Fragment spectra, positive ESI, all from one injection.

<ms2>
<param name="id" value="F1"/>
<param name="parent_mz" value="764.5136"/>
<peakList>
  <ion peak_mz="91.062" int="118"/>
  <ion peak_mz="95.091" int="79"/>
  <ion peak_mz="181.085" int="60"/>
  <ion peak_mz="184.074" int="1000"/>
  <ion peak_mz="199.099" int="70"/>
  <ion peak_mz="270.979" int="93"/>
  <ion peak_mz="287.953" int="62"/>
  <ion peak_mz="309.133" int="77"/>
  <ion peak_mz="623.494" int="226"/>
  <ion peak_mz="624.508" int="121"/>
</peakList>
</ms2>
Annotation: Tentative composition C43H75NO8P+. Estimated probability 0.66. tR 603 s.

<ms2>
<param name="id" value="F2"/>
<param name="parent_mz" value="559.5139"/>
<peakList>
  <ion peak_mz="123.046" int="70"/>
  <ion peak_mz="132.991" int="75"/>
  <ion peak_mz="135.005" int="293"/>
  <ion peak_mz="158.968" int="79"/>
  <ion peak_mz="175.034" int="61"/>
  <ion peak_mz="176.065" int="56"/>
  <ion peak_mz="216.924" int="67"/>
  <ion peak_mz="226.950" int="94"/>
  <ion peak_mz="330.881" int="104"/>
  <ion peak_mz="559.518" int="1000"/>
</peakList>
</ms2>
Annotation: Tentative composition C34H68N2NaO2+. Another ion of the same compound would help confirm this. tR 630 s.

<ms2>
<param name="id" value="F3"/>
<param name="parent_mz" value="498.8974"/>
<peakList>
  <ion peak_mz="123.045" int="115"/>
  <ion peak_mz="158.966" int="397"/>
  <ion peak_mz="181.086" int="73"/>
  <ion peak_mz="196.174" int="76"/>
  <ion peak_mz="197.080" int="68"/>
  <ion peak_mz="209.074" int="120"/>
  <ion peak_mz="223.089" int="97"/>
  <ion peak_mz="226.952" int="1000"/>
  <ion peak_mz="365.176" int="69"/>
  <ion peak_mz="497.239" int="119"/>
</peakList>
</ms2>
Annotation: Reads as inorganic or metal-containing ion. A better scan would help confirm this. Estimated probability 0.57. tR 717 s.

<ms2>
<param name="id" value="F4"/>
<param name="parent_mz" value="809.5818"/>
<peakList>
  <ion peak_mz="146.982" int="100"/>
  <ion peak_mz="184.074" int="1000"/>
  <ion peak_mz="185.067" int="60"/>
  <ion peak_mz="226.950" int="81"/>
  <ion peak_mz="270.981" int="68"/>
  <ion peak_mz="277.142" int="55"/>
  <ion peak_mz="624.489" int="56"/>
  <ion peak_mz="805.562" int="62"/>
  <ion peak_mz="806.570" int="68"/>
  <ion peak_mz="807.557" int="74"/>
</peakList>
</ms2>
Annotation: Tentative composition C45H82N2O8P+. A better scan would help confirm this. Estimated probability 0.67. tR 665 s.
Structure candidates for C45H81N2O8P [M+H]+, most likely first: CCCCCCCCCCCCCCCC=CC(O)C(COP(=O)([O-])OCC[N+](C)(C)C)NC(=O)CCCC=CCC1C=CC(=O)C1C=CC(O)CCCCC (6%); other (94%)

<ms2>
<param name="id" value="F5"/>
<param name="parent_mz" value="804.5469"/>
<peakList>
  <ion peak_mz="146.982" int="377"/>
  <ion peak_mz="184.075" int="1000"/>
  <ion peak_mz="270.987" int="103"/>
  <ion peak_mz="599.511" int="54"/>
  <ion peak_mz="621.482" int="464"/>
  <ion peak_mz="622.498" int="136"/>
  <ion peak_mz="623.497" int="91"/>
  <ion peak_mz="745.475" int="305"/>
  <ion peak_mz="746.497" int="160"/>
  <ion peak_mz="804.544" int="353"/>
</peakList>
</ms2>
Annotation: Probably PC 38:7, C46H78NO8P, as [M+H]+. Estimated probability 0.87. tR 641 s.

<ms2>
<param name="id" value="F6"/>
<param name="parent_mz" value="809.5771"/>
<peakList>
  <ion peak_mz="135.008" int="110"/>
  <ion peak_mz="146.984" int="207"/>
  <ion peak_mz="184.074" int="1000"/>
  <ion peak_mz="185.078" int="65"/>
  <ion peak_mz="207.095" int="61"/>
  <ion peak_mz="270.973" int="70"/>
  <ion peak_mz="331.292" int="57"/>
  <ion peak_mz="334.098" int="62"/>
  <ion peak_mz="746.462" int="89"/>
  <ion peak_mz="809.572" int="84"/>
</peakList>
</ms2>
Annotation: Tentative composition C45H82N2O8P+. Estimated probability 0.50. tR 663 s.
Peak formulas, by exact mass: 146.984 C4H4O4P+

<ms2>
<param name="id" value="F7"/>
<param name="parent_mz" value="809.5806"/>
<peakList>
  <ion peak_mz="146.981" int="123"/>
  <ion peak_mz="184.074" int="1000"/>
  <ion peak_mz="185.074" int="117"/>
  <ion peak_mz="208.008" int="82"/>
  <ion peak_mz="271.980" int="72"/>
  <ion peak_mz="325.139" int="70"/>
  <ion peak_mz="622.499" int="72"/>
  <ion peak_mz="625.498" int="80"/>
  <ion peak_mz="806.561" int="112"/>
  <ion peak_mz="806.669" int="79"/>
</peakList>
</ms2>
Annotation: Tentative composition C45H82N2O8P+. A better scan would help confirm this. Estimated probability 0.74. tR 684 s.
Peak formulas, by exact mass: 622.499 C37H69NO4P+ (C8H13NO4 lost)
Structure candidates for C45H81N2O8P [M+H]+, most likely first: CCCCCCCCCCCCCCCC=CC(O)C(COP(=O)([O-])OCC[N+](C)(C)C)NC(=O)CCCC=CCC1C=CC(=O)C1C=CC(O)CCCCC (6%); other (94%)

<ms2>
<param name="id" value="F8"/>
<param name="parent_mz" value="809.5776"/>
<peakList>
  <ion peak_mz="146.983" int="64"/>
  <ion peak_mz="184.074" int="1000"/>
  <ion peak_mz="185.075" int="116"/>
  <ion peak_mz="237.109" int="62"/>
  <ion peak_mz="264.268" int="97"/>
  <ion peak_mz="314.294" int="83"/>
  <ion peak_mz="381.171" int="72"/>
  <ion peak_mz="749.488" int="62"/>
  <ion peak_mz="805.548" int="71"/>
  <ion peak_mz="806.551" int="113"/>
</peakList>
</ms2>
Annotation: Likely formula C45H81N2O8P ([M+H]+, ion C45H82N2O8P+). Estimated probability 0.82. tR 675 s.
Peak formulas, by exact mass: 264.268 C18H34N+
Structure candidates for C45H81N2O8P [M+H]+, most likely first: CCCCCCCCCCCCCCCC=CC(O)C(COP(=O)([O-])OCC[N+](C)(C)C)NC(=O)CCCC=CCC1C=CC(=O)C1C=CC(O)CCCCC (10%); other (90%)

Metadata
Species: Mus musculus
Mass spectrometer: maXis 4G
Study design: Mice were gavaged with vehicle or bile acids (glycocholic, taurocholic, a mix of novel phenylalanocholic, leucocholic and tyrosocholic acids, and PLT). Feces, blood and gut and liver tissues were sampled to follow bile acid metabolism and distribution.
Sample: extract: methanol-water (7:3); material: esophagus; treatment: PLT bile acid gavage
Project: Bile acids gavage experiment
Repository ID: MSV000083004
